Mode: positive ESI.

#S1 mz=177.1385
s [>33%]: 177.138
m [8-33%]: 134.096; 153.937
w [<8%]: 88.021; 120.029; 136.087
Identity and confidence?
C11H17N2+; most likely C11H16N2 as [M+H]+. No structure assigned. Elutes at 554 s.

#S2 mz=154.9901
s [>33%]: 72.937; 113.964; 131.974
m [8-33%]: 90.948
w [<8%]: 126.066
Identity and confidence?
Reads as inorganic or metal-containing ion. Elutes at 555 s.

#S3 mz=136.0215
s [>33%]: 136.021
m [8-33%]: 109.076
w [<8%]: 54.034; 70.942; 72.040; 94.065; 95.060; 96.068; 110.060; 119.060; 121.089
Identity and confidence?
Ion formula probably C7H6NS+. Elutes at 556 s.

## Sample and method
Source: Rattus
MS platform: Q Exactive
Preparation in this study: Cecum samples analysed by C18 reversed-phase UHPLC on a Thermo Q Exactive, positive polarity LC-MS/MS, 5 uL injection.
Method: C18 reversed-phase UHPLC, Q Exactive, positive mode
Material: cecum
Project: SEED - Rat Cecum
Tags: SEED, CMI, rat, cecum
